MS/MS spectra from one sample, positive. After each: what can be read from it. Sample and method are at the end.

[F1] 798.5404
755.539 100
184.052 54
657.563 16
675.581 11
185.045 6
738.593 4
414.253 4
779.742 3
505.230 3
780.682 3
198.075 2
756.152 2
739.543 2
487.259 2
Probably PE O-40:7, C45H78NO7P, as [M+Na]+. A better scan would help confirm this. Confidence 0.79. RT = 21.6 min.
Assigned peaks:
- 755.539 = C44H77NaO6P+ loss of HNCO

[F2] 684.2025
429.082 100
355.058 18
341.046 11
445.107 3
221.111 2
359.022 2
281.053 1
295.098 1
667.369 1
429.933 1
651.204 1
Reads as siloxane background ion. A better scan would help confirm this. Confidence 0.93. RT = 21.7 min

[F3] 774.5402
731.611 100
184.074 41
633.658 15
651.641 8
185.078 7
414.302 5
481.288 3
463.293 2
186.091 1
Best ion formula, uncertain: C43H78NNaO7P+. A better scan would help confirm this. Some main peaks are unassigned, so the spectrum may be mixed. RT = 21.9 min

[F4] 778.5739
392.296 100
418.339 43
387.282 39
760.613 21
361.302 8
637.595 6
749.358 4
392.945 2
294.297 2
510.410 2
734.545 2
C45H81NO7P+; most likely C45H80NO7P as [M+H]+. No structure assigned. Class: Glycerophospholipids. Confidence 0.84. RT = 22.0 min.
Assigned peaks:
- 392.296 = C27H38NO+

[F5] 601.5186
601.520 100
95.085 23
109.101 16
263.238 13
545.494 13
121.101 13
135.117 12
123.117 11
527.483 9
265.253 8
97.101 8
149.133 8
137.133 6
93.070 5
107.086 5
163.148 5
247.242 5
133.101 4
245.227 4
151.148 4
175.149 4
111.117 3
Best ion formula, uncertain: C39H69O4+. Confidence 0.85. RT = 22.5 min.
Assigned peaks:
- 601.520 = C39H69O4+ precursor
- 545.494 = C36H65O3+ loss of C3H4O
- 527.483 = C36H63O2+ loss of C3H6O2
- 265.253 = C18H33O+
- 263.238 = C18H31O+
- 247.242 = C18H31+
- 245.227 = C18H29+
- 175.149 = C13H19+
- 163.148 = C12H19+
- 151.148 = C11H19+
- 149.133 = C11H17+
- 137.133 = C10H17+
- 135.117 = C10H15+
- 133.101 = C10H13+
- 123.117 = C9H15+
- 121.101 = C9H13+
- 111.117 = C8H15+
- 109.101 = C8H13+
- 107.086 = C8H11+
- 97.101 = C7H13+
- 95.085 = C7H11+
- 93.070 = C7H9+

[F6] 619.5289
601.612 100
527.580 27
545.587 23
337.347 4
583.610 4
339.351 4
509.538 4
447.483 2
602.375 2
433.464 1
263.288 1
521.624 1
Reads as inorganic or metal-containing ion. Confidence 0.80. RT = 22.5 min

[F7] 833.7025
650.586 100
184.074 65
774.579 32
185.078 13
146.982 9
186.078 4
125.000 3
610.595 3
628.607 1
Best ion formula, uncertain: C47H96N2O7P+. What was isolated is the M+2 isotope of that ion. Confidence 0.66. RT = 22.6 min

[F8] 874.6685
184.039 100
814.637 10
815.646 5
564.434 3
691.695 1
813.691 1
Probably PC O-44:7, C52H92NO7P, as [M+H]+. A better scan would help confirm this. Confidence 0.71. RT = 22.6 min.
Assigned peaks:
- 184.039 = C11H6NO2+

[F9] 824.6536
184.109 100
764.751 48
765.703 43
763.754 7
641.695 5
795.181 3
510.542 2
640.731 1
A weak lead: PC 40:2, C48H92NO8P, [M+H-H2O]+. Confidence 0.60. RT = 22.6 min.
Assigned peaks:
- 641.695 = C46H89+

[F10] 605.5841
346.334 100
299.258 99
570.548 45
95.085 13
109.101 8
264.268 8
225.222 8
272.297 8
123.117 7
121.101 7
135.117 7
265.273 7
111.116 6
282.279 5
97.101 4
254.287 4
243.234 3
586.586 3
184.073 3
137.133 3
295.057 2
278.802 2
Neutral losses: H2O + NH3 to 570.548. By mass alone: 135.117 C10H15+, 123.117 C9H15+, 121.101 C9H13+, 111.116 C8H15+, 109.101 C8H13+, 95.085 C7H11+. RT = 22.7 min

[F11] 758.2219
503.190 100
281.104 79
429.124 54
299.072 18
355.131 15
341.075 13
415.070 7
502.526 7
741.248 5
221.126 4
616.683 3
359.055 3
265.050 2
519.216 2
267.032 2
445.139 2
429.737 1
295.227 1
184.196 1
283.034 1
Reads as siloxane background ion. A better scan would help confirm this. Confidence 0.93. RT = 22.7 min

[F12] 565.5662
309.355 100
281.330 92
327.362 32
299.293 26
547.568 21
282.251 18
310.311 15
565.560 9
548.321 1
The ion is C36H73N2O2+. A better scan would help confirm this. Some main peaks are unassigned, so the spectrum may be mixed. RT = 22.8 min

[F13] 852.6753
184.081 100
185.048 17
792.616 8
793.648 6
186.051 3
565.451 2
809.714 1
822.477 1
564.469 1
Best ion formula, uncertain: C50H93NO7P+. What was isolated is the M+2 isotope of that ion. RT = 22.9 min

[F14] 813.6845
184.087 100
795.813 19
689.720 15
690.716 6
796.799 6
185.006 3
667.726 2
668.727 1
Probably SM 42:2;O2, C47H93N2O6P, as [M+H]+. A better scan would help confirm this. Confidence 0.82. RT = 22.9 min

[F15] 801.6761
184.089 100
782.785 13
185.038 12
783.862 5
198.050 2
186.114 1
A weak lead: SM 41:2;O2, C46H91N2O6P, [M+H]+. What was isolated is the M+2 isotope of that ion. Confidence 0.59. RT = 23.0 min

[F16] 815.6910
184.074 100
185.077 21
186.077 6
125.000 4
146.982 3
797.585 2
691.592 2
Probably SM 42:2;O2, C47H93N2O6P, as [M+H]+. What was isolated is the M+2 isotope of that ion. Confidence 0.83. RT = 23.0 min

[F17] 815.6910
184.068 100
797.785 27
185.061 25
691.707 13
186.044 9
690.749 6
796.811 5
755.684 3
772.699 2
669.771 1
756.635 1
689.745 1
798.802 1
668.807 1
Best ion formula, uncertain: C47H94N2O6P+. What was isolated is the M+2 isotope of that ion. RT = 23.0 min

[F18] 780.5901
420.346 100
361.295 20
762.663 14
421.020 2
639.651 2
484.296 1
Probably PE 40:3, C45H84NO8P, as [M+H-H2O]+. A better scan would help confirm this. Confidence 0.73. RT = 23.1 min.
Assigned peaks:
- 420.346 = C26H46NO3+

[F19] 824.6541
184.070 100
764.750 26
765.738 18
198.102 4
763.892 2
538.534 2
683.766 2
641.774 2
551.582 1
Best ion formula, uncertain: C48H91NO7P+. RT = 23.1 min

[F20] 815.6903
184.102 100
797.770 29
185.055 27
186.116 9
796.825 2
A weak lead: SM 42:2;O2, C47H93N2O6P, [M+H]+. What was isolated is the M+2 isotope of that ion. Confidence 0.58. RT = 23.1 min

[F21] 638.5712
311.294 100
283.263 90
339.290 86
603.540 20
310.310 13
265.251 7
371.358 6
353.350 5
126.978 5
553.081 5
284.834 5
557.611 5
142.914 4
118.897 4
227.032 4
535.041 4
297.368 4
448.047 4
C39H76NO5+; most likely C39H72O5 as [M+NH4]+. No structure assigned. Class: Glycerolipids. A better scan would help confirm this. Confidence 0.89. RT = 23.4 min.
Assigned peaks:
- 339.290 = C21H39O3+
- 311.294 = C20H39O2+
- 310.310 = C20H40NO+
- 283.263 = C18H35O2+

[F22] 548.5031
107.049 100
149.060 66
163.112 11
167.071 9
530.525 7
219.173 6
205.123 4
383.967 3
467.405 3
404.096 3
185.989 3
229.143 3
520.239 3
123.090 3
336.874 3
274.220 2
Likely Irganox 1076, CCCCCCCCCCCCCCCCCCOC(=O)CCc1cc(C(C)(C)C)c(O)c(C(C)(C)C)c1 or a close isomer (C35H62O3, [M+NH4]+). Class: Fatty Acyls. Confidence 0.80. RT = 23.4 min.
Assigned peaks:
- 167.071 = C9H11O3+
- 163.112 = C11H15O+
- 149.060 = C9H9O2+
- 107.049 = C7H7O+
Ranked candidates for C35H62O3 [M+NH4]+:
- 0.80 Irganox 1076, CCCCCCCCCCCCCCCCCCOC(=O)CCc1cc(C(C)(C)C)c(O)c(C(C)(C)C)c1
- 0.20 not listed

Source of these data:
Organism or sample type: Homo sapiens
Instrument: LTQ Velos ETD
Clinical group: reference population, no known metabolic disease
Material: blood plasma
Method: LC-MS/MS lipidomics positive mode
Dataset: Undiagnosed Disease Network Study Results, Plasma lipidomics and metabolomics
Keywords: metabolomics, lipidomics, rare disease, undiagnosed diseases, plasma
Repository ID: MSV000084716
